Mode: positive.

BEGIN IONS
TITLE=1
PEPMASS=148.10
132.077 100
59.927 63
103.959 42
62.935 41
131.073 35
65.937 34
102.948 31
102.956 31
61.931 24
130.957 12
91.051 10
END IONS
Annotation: Likely inorganic or metal-containing ion. This scan alone may not settle the call. Estimated probability 0.78. Retention time: 15.3 min.

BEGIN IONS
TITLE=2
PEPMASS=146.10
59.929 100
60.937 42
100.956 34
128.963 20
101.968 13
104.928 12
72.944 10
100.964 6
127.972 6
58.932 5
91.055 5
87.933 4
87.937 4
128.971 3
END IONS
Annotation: Likely inorganic or metal-containing ion. Estimated probability 0.80. Retention time: 15.3 min.

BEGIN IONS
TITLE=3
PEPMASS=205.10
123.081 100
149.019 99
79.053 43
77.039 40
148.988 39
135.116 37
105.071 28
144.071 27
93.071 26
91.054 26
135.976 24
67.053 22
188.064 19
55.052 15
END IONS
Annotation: By mass alone: 91.054 C7H7+. Retention time: 15.3 min.

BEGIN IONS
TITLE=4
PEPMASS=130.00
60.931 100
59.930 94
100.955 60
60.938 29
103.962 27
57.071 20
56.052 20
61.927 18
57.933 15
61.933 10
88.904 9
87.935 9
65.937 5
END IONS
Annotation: Likely inorganic or metal-containing ion. Estimated probability 0.80. Retention time: 15.3 min.

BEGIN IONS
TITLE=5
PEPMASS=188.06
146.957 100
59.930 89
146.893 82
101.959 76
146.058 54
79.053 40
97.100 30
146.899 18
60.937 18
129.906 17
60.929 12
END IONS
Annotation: Likely inorganic or metal-containing ion. Estimated probability 0.80. Retention time: 15.3 min.

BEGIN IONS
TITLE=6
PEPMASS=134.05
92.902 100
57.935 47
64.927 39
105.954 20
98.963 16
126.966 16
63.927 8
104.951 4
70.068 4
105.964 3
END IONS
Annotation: Likely inorganic or metal-containing ion. Estimated probability 0.80. Retention time: 15.3 min.

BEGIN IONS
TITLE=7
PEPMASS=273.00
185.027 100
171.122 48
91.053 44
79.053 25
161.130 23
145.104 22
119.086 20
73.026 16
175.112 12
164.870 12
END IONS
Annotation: Likely inorganic or metal-containing ion. This scan alone may not settle the call. Estimated probability 0.78. Retention time: 15.3 min.

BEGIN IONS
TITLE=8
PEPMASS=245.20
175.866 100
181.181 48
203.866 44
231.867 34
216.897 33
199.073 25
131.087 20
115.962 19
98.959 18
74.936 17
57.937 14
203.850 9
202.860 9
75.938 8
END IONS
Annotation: Likely inorganic or metal-containing ion. This scan alone may not settle the call. Estimated probability 0.78. Retention time: 15.4 min.

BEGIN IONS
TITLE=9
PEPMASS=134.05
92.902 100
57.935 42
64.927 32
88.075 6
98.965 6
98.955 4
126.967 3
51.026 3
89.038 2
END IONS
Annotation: Likely inorganic or metal-containing ion. Estimated probability 0.80. Retention time: 15.3 min.

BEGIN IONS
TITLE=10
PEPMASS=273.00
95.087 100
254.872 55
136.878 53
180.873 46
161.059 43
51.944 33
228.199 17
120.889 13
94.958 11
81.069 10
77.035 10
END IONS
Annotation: Likely inorganic or metal-containing ion. This scan alone may not settle the call. Estimated probability 0.78. Retention time: 15.3 min.

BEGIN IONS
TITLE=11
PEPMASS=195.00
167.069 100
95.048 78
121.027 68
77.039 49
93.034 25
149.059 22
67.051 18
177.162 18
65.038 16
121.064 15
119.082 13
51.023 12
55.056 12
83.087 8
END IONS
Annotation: No annotation. Retention time: 15.4 min.

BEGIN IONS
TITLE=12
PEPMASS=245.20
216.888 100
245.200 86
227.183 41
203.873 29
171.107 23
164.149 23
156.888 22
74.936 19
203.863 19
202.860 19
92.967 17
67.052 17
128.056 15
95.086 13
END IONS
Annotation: Likely inorganic or metal-containing ion. This scan alone may not settle the call. Estimated probability 0.78. Retention time: 15.3 min.

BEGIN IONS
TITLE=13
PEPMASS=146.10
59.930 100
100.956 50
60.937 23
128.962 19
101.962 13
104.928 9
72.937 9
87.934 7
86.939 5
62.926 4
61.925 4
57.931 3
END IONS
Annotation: Likely inorganic or metal-containing ion. Estimated probability 0.80. Retention time: 15.3 min.

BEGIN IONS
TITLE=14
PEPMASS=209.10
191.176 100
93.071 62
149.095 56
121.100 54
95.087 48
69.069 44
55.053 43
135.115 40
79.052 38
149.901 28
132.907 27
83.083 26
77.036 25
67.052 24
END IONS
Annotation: Likely inorganic or metal-containing ion. This scan alone may not settle the call. Estimated probability 0.78. Retention time: 15.3 min.

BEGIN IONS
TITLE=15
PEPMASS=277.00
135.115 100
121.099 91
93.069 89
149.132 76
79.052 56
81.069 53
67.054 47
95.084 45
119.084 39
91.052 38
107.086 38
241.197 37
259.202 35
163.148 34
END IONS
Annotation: By mass alone: 67.054 C5H7+. Retention time: 15.3 min.

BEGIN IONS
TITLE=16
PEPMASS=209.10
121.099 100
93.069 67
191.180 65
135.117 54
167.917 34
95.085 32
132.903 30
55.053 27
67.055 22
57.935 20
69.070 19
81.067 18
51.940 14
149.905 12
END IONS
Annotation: Likely inorganic or metal-containing ion. This scan alone may not settle the call. Estimated probability 0.78. Retention time: 15.4 min.

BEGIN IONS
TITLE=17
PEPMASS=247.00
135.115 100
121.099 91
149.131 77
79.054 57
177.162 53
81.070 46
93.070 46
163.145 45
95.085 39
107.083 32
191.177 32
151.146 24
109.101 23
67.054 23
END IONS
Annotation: Likely inorganic or metal-containing ion. This scan alone may not settle the call. Estimated probability 0.78. Retention time: 15.3 min.

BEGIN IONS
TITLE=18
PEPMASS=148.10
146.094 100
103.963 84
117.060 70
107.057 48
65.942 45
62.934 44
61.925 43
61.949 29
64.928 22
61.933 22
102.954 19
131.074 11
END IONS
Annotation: Likely inorganic or metal-containing ion. This scan alone may not settle the call. Estimated probability 0.78. Retention time: 15.3 min.

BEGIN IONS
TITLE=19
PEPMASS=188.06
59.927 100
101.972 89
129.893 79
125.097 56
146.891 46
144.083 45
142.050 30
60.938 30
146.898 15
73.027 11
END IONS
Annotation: Likely inorganic or metal-containing ion. This scan alone may not settle the call. Estimated probability 0.78. Retention time: 15.3 min.

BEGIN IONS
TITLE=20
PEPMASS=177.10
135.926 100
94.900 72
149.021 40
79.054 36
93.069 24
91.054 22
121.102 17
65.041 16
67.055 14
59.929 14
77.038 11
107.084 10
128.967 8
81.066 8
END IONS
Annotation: By mass alone: 91.054 C7H7+. Retention time: 15.3 min.

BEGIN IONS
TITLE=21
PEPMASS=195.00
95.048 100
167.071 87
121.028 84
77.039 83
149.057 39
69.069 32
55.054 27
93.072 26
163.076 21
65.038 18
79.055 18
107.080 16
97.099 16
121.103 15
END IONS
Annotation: By mass alone: 121.028 C7H5O2+. Retention time: 15.3 min.

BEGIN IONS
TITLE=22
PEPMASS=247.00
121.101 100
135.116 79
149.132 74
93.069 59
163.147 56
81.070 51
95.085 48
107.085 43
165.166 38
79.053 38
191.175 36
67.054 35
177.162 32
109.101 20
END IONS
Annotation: Likely inorganic or metal-containing ion. This scan alone may not settle the call. Estimated probability 0.78. Retention time: 15.3 min.

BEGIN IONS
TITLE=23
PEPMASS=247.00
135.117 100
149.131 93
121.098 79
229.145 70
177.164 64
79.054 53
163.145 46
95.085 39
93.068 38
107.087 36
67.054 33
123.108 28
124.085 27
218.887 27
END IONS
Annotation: Likely inorganic or metal-containing ion. This scan alone may not settle the call. Estimated probability 0.78. Retention time: 15.4 min.

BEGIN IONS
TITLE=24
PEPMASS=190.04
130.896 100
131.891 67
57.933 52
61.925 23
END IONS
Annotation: Likely inorganic or metal-containing ion. This scan alone may not settle the call. Estimated probability 0.78. Retention time: 15.3 min.

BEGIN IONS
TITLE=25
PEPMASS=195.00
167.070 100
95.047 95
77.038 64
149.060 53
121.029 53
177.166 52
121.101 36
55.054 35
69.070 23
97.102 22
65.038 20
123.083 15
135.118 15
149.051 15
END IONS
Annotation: No annotation. Retention time: 15.3 min.

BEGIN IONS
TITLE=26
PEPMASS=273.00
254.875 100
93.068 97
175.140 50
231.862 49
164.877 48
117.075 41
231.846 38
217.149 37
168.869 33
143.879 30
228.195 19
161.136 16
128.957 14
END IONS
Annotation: Likely inorganic or metal-containing ion. This scan alone may not settle the call. Estimated probability 0.78. Retention time: 15.4 min.

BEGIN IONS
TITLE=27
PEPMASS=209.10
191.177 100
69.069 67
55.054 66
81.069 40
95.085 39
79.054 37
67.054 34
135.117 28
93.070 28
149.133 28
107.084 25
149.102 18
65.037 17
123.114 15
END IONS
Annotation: Likely inorganic or metal-containing ion. This scan alone may not settle the call. Estimated probability 0.78. Retention time: 15.3 min.

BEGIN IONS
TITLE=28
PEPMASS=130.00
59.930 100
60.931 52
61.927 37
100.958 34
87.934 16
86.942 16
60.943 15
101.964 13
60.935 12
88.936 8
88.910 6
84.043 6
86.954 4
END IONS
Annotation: Likely inorganic or metal-containing ion. Estimated probability 0.80. Retention time: 15.4 min.

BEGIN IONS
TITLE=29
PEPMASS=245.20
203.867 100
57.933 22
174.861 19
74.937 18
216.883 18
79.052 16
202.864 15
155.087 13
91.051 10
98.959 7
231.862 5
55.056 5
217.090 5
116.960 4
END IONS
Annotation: Likely inorganic or metal-containing ion. This scan alone may not settle the call. Estimated probability 0.78. Retention time: 15.3 min.

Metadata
Source: Mus musculus
Instrument: ABI Sciex 5600 TripleTOF
Run details: genotype: wild type; material: serum; treatment: none (chow diet); chromatography: Reversed phase; ACQUITY UPLC BEH C18 (100 x 2.1mm,1.7um)
Dataset: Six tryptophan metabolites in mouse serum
